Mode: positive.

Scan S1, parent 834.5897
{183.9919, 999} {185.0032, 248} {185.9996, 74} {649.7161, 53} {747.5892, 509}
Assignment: Tentatively the lipid PC 40:7 (C48H82NO8P, [M+H]+). The selected precursor is its M+2 isotope peak. Estimated probability 0.57. Retention time: 3244 s.

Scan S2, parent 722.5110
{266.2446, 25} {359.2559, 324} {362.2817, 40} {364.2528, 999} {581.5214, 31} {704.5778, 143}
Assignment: Tentative composition C41H73NO7P+. Class: Glycerophospholipids. Estimated probability 0.74. Retention time: 3245 s.

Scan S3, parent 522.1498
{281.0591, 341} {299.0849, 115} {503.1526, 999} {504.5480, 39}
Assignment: Likely siloxane background ion. This scan alone may not settle the call. Estimated probability 0.93. Retention time: 3266 s.

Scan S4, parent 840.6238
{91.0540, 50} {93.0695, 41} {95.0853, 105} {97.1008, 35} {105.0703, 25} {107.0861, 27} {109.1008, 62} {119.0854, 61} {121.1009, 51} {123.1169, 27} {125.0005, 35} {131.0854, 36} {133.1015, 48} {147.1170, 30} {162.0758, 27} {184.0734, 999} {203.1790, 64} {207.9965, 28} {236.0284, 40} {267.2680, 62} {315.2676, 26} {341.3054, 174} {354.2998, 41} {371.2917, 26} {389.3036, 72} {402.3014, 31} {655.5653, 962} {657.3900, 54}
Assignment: By mass alone: 121.1009 C9H13+, 119.0854 C9H11+, 109.1008 C8H13+, 95.0853 C7H11+. No confident formula. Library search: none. Retention time: 3279 s.

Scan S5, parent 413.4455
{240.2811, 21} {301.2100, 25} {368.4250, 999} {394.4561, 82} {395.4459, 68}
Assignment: Neutral losses: CH3NO to 368.4250. Tentative formulas, best first: C26H57N2O+ (52% of fragment height). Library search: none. Retention time: 3284 s.

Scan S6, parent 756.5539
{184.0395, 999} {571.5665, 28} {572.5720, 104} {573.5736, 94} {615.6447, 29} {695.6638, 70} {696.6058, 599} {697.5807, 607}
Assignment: Ion C42H79NO8P+, likely [M+H]+ of C42H78NO8P; structure open. Retention time: 3291 s.

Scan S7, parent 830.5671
{146.9819, 242}[C2H5NaO4P+] {184.0736, 68} {339.2897, 24} {625.5192, 138} {647.5010, 999} {771.4937, 411}[C43H73NaO8P+ (loss of C3H9N)] {830.5682, 197}[C46H82NNaO8P+ (precursor)]
Assignment: Ion C46H82NNaO8P+, likely [M+Na]+ of C46H82NO8P; structure open. Estimated probability 0.78. Retention time: 3297 s.

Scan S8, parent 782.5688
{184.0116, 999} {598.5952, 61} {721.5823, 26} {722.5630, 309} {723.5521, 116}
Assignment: Tentative composition C44H81NO8P+. This scan alone may not settle the call. Retention time: 3318 s.

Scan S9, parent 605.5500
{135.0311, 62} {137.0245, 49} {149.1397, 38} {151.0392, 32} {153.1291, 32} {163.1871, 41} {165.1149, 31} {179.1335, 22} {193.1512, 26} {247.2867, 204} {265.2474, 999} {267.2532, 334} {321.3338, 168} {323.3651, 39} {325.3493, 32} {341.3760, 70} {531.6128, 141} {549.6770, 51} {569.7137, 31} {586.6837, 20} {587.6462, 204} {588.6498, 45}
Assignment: Tentative composition C39H73O4+. Retention time: 3335 s.

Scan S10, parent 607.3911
{383.1407, 26} {439.2033, 229}[C26H32O4P+ (loss of C12H24)] {495.2659, 999}[C30H40O4P+ (loss of C8H16)] {551.3291, 266}[C34H48O4P+ (loss of C4H8)] {607.3921, 20}[C38H56O4P+ (precursor)]
Assignment: Ion C38H56O4P+, likely [M+H]+ of C38H55O4P; structure open. Estimated probability 0.88. Retention time: 3340 s.
Chance of each structure for C38H55O4P [M+H]+: CC(C)(C)c1ccc(OP(=O)(Oc2ccc(C(C)(C)C)cc2C(C)(C)C)Oc2ccc(C(C)(C)C)cc2C(C)(C)C)cc1 (in silico) 0.16; (2-tert-butylphenyl) bis(2,4-ditert-butylphenyl) phosphate, CC(C)(C)c1ccc(OP(=O)(Oc2ccccc2C(C)(C)C)Oc2ccc(C(C)(C)C)cc2C(C)(C)C)c(C(C)(C)C)c1 0.04; none of these 0.80

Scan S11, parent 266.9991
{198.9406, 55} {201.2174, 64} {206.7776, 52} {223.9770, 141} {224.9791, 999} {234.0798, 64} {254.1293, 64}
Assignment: Likely inorganic or metal-containing ion. Estimated probability 0.65. Retention time: 3350 s.

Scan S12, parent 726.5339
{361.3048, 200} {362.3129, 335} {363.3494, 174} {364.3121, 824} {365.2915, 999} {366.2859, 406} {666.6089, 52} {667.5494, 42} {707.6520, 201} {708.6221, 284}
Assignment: Tentative composition C41H75NO7P+. The selected precursor is its M+2 isotope peak. Estimated probability 0.72. Retention time: 3368 s.

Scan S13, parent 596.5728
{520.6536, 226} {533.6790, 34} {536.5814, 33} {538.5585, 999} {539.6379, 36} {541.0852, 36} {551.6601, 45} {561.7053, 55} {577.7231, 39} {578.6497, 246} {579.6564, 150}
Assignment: Likely inorganic or metal-containing ion. Estimated probability 0.65. Retention time: 3378 s.

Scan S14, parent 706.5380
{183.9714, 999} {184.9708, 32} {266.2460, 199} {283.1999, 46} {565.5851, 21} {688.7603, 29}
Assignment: Tentative composition C38H77NO8P+. This scan alone may not settle the call. Some main peaks are unassigned, so the spectrum may be mixed. Retention time: 3390 s.

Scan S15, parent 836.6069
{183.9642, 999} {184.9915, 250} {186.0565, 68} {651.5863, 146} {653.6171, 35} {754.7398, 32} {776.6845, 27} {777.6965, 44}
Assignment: Tentative composition C48H85NO8P+. The selected precursor is its M+2 isotope peak. Estimated probability 0.52. Retention time: 3405 s.

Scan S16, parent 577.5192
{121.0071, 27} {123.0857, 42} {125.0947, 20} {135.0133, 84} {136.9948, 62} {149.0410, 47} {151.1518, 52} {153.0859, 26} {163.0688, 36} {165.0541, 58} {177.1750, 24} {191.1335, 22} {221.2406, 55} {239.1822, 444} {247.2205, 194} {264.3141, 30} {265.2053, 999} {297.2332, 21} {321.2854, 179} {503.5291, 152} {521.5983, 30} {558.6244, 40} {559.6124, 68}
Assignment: Composition C37H69O4+; not identified further. This scan alone may not settle the call. Retention time: 3413 s.

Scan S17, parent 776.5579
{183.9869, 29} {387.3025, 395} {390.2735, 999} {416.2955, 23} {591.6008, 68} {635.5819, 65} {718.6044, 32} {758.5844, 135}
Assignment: Composition C45H79NO7P+; not identified further. This scan alone may not settle the call. Retention time: 3423 s.

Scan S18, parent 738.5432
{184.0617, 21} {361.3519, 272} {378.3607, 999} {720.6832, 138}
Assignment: Composition C42H77NO7P+; not identified further. This scan alone may not settle the call. Some main peaks are unassigned, so the spectrum may be mixed. Retention time: 3463 s.

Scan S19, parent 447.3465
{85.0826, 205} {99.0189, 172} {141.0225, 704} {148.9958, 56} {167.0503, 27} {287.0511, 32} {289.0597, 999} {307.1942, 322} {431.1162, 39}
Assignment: Tentative composition C28H47O4+. Some main peaks are unassigned, so the spectrum may be mixed. Retention time: 3482 s.

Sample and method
Organism: Homo sapiens
MS platform: LTQ Orbitrap Velos
Sample metadata: time: 12 h; material: primary lung fibroblasts; treatment: icMERS-CoV infection; method: lipidomics LC-MS/MS, positive mode, HSS T3, LTQ Orbitrap Velos
Title: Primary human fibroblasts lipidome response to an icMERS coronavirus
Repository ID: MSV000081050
